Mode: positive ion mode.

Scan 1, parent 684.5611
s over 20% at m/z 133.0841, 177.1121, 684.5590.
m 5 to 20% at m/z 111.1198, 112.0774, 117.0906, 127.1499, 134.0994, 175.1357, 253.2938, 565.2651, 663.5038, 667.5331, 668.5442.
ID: Ion formula probably C36H78NO10+. tR 527 s.

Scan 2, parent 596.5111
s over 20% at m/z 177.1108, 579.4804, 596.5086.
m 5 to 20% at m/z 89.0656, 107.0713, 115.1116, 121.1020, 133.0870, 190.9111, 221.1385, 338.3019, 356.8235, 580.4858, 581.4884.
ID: The ion is C32H70NO8+. A better scan would help confirm this. tR 531 s.

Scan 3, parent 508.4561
s over 20% at m/z 133.0862, 491.4309 [C28H59O6+ (loss of NH3)], 492.4364, 508.4607 [C28H62NO6+ (precursor)].
m 5 to 20% at m/z 89.0598, 97.0978, 111.1200, 177.1088, 178.0975, 209.1592, 223.1275, 239.1475 [C10H23O6+], 300.8884, 305.1065.
ID: Tentatively 2-[2-[2-[2-(2-octadecoxyethoxy)ethoxy]ethoxy]ethoxy]ethanol, CCCCCCCCCCCCCCCCCCOCCOCCOCCOCCOCCO or a related isomer (C28H58O6, [M+NH4]+). Class: Organooxygen compounds. A better scan would help confirm this. Estimated probability 0.51. tR 532 s.
Ranked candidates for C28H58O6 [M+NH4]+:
  2-[2-[2-[2-(2-octadecoxyethoxy)ethoxy]ethoxy]ethoxy]ethanol, CCCCCCCCCCCCCCCCCCOCCOCCOCCOCCOCCO, p=0.40
  not listed, p=0.60

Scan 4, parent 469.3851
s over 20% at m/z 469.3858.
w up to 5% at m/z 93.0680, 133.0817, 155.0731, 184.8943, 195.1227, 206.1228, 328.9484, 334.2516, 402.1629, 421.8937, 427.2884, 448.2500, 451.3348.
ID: Ion formula probably C26H54NaO5+. This ion alone may not settle the call. tR 534 s.

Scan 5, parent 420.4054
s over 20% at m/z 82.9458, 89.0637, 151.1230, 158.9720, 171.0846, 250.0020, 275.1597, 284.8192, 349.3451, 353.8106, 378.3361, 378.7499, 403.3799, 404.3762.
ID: Ion formula probably C24H54NO4+. Much of the strong signal is not assigned to this ion. tR 536 s.

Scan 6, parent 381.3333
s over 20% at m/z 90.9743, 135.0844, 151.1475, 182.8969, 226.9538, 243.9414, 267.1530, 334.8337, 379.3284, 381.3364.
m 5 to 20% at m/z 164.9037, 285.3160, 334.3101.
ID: The ion is C22H46NaO3+. This ion alone may not settle the call. Much of the strong signal is not assigned to this ion. tR 537 s.

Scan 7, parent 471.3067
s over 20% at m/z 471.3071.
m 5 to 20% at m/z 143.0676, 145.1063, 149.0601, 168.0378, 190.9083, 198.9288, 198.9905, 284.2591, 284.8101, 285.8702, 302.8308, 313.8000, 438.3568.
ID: Ion formula probably C27H44NaO5+. This ion alone may not settle the call. tR 541 s.

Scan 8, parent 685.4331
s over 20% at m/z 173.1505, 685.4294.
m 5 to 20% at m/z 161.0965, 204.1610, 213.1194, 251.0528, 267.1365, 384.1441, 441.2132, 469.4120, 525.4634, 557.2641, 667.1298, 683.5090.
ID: Ion formula probably C42H63NaO4P+. This ion alone may not settle the call. tR 543 s.

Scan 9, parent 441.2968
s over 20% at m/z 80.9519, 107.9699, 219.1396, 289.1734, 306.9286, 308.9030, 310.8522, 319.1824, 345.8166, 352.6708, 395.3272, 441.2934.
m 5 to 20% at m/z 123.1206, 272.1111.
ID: Ion formula probably C26H42NaO4+. This ion alone may not settle the call. Much of the strong signal is not assigned to this ion. tR 544 s.

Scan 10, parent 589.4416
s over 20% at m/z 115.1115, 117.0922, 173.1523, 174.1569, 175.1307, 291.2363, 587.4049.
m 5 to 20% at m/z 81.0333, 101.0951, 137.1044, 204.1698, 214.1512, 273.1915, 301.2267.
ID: Low-mass fragments fit 117.0922 C6H13O2+. tR 549 s.

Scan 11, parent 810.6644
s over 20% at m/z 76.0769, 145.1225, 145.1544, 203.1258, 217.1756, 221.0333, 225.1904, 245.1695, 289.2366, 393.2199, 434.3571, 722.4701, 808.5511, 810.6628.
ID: Low-mass fragments fit 76.0769 C3H10NO+. tR 549 s.

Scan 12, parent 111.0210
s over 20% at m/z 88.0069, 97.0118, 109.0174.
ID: Ion formula probably C2H8O3P+. A better scan would help confirm this. Much of the strong signal is not assigned to this ion. tR 550 s.

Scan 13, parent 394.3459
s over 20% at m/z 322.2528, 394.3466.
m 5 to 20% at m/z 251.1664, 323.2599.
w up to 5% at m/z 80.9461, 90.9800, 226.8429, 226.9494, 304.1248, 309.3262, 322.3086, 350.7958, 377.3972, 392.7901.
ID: Ion formula probably C28H44N+. tR 564 s.

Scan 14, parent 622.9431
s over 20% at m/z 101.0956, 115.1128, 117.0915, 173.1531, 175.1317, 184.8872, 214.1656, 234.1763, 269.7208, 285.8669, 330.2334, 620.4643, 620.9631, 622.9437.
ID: Low-mass fragments fit 115.1128 C7H15O+. tR 565 s.

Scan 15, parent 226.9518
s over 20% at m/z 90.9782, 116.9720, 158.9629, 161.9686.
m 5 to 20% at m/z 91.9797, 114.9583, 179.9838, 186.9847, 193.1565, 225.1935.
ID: Likely inorganic or metal-containing ion. Estimated probability 0.80. tR 569 s.

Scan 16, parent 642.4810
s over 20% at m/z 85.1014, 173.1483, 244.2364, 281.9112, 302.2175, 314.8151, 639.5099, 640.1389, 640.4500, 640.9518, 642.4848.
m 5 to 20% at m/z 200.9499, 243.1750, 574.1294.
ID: Low-mass fragments fit 85.1014 C6H13+. tR 574 s.

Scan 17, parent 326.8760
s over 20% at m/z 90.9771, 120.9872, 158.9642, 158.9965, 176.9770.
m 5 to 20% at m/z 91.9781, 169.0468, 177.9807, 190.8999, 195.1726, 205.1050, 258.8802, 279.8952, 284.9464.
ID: Likely inorganic or metal-containing ion. A better scan would help confirm this. Estimated probability 0.76. tR 582 s.

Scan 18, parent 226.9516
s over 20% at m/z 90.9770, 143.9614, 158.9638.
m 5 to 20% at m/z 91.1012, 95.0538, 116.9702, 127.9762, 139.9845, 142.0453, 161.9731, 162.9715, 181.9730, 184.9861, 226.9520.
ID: Likely salt cluster ion: C3HO4F3Na3+. A better scan would help confirm this. Estimated probability 0.95. tR 595 s.

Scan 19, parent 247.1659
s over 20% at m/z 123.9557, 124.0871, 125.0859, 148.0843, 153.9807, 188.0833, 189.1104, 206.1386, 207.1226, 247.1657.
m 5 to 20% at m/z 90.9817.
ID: Ion formula probably C12H19N6+. A better scan would help confirm this. tR 597 s.

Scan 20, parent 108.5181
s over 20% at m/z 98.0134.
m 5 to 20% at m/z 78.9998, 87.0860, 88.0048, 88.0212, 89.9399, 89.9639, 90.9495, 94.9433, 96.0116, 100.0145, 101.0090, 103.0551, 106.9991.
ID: Not annotated. tR 598 s.

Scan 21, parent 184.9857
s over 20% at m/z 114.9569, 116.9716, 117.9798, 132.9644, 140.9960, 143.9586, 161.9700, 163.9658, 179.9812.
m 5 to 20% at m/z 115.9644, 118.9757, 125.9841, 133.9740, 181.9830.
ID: Likely inorganic or metal-containing ion. A better scan would help confirm this. Estimated probability 0.78. tR 598 s.

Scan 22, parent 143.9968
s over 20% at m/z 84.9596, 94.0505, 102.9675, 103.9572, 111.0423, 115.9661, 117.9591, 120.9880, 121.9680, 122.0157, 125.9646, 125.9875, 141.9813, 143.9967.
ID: Likely inorganic or metal-containing ion. A better scan would help confirm this. Estimated probability 0.74. tR 598 s.

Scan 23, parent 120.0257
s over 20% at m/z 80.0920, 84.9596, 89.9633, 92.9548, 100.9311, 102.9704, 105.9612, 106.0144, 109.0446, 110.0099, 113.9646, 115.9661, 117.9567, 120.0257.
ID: Likely inorganic or metal-containing ion. A better scan would help confirm this. Estimated probability 0.78. tR 600 s.

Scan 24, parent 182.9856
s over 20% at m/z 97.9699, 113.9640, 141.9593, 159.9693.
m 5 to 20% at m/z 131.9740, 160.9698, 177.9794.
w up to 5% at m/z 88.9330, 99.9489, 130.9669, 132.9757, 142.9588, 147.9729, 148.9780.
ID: Likely inorganic or metal-containing ion. Estimated probability 0.80. tR 601 s.

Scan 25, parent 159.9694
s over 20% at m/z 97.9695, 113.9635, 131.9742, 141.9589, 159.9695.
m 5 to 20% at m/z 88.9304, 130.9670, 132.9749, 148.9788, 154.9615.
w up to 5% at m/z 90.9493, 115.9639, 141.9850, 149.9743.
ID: Likely inorganic or metal-containing ion. Estimated probability 0.80. tR 601 s.

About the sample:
Sample origin: Homo sapiens
MS platform: maXis
Study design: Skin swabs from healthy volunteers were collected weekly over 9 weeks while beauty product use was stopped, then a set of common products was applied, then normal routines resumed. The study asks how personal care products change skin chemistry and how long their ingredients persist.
Clinical group: healthy
Method: C18 positive ESI, maXis Q-TOF
Treatment: common beauty products applied
Time: week 5.5
Material: skin swab, Arm
Dataset: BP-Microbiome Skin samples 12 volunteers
